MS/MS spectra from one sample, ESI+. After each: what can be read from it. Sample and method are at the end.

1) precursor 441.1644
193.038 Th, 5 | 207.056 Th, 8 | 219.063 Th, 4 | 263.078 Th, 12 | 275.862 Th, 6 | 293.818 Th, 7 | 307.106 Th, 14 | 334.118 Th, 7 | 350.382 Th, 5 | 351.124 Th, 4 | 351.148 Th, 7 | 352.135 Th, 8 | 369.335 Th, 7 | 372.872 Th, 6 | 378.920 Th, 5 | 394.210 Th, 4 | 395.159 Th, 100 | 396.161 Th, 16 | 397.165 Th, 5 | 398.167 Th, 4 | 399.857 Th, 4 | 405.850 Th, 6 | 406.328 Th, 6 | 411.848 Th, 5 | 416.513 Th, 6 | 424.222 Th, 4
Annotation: Losses from the precursor: CH2O2 to 395.159. Tentative formulas, best first: C23H25N2O7+ (score 0.32, explains 60%). Retention 2.2 min.

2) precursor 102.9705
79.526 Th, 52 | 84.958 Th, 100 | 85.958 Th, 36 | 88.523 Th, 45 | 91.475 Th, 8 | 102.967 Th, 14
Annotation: Likely inorganic or metal-containing ion. Retention 2.3 min.

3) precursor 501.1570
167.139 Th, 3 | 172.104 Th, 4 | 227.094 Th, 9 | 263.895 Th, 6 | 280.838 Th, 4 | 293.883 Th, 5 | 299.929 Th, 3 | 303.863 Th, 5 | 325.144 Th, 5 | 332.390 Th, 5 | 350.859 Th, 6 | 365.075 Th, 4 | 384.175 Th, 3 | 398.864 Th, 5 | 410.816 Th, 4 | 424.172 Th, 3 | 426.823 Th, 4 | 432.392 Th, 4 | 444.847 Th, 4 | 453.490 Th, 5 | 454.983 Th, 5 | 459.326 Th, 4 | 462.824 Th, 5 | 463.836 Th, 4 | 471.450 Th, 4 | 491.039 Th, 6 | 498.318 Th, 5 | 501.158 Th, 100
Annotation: The ion is C20H30NaO13+. This ion alone may not settle the call. Retention 2.3 min.

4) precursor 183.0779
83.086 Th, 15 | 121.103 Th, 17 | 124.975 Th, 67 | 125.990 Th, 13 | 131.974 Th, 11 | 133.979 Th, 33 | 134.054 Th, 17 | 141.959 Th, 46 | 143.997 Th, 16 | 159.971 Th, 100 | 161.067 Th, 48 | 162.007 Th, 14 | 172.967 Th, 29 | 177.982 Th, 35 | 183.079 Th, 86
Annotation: Likely inorganic or metal-containing ion. A better scan would help confirm this. Retention 2.3 min.

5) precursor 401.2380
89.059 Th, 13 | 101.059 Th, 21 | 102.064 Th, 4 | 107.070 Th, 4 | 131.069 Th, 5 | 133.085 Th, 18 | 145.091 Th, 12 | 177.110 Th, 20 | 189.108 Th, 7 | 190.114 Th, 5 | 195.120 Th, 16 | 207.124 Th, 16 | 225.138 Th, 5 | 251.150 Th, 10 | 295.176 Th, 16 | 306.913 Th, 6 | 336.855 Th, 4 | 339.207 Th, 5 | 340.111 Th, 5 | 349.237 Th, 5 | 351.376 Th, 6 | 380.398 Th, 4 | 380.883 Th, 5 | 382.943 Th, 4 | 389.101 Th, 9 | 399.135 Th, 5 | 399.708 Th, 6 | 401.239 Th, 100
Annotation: Best ion formula, uncertain: C17H37O10+. Retention 2.3 min.

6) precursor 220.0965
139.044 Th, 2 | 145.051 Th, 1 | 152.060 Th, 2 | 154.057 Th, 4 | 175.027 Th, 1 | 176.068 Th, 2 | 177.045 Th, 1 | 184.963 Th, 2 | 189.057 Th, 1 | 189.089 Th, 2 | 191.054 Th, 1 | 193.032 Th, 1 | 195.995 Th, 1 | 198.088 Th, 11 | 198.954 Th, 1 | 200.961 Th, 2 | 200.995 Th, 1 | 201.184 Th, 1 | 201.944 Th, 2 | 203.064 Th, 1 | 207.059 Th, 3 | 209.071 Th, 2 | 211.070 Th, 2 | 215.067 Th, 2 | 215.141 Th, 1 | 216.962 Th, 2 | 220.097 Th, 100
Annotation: Best ion formula, uncertain: C12H14NO3+. A better scan would help confirm this. Retention 2.3 min.

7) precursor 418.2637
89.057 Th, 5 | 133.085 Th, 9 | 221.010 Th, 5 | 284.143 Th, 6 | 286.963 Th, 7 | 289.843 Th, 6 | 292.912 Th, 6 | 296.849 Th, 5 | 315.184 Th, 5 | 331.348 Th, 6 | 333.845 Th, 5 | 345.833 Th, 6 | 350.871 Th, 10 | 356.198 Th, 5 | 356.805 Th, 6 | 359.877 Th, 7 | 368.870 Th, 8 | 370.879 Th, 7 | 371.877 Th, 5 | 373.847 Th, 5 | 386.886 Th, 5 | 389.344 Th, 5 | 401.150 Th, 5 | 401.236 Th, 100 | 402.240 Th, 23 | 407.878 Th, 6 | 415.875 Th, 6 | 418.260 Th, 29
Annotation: Ion C17H40NO10+, likely [M+NH4]+ of C17H36O10; structure open. A better scan would help confirm this. Retention 2.4 min.
Peaks:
  418.260: C17H40NO10+ precursor
  401.236: C17H37O10+ (NH3 lost)
  315.184: C16H27O6+
  133.085: C6H13O3+

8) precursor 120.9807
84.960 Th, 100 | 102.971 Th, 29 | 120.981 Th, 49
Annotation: Likely inorganic or metal-containing ion. A better scan would help confirm this. Retention 2.4 min.

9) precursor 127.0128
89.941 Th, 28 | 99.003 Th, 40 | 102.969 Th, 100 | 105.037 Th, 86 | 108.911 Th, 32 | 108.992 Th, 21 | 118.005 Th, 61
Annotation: Likely inorganic or metal-containing ion. A better scan would help confirm this. Retention 2.4 min.

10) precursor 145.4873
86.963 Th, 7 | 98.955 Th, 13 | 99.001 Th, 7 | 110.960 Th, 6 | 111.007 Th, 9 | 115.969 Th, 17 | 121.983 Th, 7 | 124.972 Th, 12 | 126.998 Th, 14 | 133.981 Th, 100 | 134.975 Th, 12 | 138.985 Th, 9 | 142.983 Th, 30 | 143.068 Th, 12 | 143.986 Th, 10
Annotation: Likely inorganic or metal-containing ion. Retention 2.5 min.

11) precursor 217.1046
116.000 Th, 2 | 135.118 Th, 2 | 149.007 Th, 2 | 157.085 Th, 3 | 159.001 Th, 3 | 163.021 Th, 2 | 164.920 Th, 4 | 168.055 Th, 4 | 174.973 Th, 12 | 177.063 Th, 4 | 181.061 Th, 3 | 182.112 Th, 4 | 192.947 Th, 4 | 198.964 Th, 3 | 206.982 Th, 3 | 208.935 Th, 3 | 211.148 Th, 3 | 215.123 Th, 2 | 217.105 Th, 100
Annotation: Losses from the precursor: C2H4O2 to 157.085. Retention 2.5 min.

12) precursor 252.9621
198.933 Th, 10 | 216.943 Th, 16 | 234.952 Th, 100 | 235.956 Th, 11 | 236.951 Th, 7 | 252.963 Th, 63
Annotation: Likely inorganic or metal-containing ion. Retention 2.6 min.

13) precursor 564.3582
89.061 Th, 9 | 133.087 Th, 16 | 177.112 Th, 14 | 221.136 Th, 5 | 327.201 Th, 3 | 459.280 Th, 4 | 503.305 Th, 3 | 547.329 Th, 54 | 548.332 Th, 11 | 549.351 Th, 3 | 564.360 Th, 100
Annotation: Likely dodecaethylene glycol, OCCOCCOCCOCCOCCOCCOCCOCCOCCOCCOCCOCCO (C24H50O13, [M+NH4]+). Class: Organooxygen compounds. Retention 2.8 min.
Possible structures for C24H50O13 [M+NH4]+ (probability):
  dodecaethylene glycol, OCCOCCOCCOCCOCCOCCOCCOCCOCCOCCOCCOCCO, p=81%
  none of these, p=19%
Peaks:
  564.360: C24H54NO13+ precursor
  547.329: C24H51O13+ (NH3 lost)
  503.305: C22H47O12+ (piece *OCCOCCOCCOCCOCCOCCOCCOCCOCCOCCOCCO)
  459.280: C20H43O11+ (piece *OCCOCCOCCOCCOCCOCCOCCOCCOCCOCCO)
  327.201: C14H31O8+ (piece *OCCOCCOCCOCCOCCOCCOCCO)
  221.136: C10H21O5+ (piece *CCOCCOCCOCCOCCO)
  177.112: C8H17O4+ (piece *CCOCCOCCOCCO)
  133.087: C6H13O3+ (piece *CCOCCOCCO)
  89.061: C4H9O2+ (piece *CCOCCO)

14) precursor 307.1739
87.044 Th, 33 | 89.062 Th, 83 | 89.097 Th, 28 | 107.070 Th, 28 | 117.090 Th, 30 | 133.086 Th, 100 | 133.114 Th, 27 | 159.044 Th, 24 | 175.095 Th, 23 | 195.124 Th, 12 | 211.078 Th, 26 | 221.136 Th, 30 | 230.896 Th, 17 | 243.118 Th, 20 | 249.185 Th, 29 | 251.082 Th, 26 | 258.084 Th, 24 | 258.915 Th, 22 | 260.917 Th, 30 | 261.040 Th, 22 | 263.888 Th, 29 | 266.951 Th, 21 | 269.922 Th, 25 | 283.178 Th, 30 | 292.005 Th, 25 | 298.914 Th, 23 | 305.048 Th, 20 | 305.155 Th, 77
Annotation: No confident match or formula. Retention 2.9 min.

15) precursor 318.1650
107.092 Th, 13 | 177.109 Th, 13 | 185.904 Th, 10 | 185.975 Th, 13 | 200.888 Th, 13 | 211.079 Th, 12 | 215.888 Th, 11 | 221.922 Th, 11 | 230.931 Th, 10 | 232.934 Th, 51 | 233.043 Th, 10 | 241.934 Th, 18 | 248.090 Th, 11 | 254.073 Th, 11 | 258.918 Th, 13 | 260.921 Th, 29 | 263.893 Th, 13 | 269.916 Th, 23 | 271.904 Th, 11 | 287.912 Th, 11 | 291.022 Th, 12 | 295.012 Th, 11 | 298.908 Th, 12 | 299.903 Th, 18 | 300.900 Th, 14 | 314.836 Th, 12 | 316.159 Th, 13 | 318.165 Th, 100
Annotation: Best ion formula, uncertain: C16H25NNaO4+. This ion alone may not settle the call. Much of the strong signal is not assigned to this ion. Retention 3.0 min.

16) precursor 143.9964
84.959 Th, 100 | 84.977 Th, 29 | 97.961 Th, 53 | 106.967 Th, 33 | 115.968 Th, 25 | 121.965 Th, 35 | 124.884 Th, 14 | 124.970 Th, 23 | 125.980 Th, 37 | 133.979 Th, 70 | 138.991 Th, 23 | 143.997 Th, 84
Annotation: Likely inorganic or metal-containing ion. A better scan would help confirm this. Retention 3.0 min.

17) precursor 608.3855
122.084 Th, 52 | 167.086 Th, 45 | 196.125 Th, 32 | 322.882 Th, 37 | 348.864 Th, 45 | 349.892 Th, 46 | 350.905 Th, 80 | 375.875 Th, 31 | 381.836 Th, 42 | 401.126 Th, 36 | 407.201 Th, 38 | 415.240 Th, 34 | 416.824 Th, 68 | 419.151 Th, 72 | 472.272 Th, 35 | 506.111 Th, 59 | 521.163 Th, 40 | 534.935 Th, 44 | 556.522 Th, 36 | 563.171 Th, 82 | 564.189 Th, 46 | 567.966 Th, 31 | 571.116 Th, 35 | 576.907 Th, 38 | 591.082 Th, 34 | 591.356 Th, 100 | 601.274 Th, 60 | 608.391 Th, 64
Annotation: Best ion formula, uncertain: C26H58NO14+. A better scan would help confirm this. Much of the strong signal is not assigned to this ion. Retention 3.0 min.

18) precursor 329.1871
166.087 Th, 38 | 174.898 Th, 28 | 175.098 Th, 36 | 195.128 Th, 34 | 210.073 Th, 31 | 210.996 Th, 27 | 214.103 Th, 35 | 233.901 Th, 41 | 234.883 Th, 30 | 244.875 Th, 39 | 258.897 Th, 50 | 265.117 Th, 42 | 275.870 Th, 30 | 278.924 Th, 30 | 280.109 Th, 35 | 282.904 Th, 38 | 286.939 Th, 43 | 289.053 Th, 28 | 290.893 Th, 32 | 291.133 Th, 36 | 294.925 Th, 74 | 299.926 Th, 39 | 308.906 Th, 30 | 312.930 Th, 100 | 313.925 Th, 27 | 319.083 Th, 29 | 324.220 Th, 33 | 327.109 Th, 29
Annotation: Best ion formula, uncertain: C19H25N2O3+. A better scan would help confirm this. Much of the strong signal is not assigned to this ion. Retention 3.0 min.

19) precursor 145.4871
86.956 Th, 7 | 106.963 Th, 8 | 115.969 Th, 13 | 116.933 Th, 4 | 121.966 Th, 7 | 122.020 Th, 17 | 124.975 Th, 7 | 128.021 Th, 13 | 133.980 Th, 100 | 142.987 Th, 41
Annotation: Likely inorganic or metal-containing ion. Retention 3.1 min.

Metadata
Source: Homo sapiens
MS platform: maXis
Run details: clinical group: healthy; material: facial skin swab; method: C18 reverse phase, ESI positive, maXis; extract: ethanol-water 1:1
Title: Shiseido skin samples
Tags: skin, beauty products
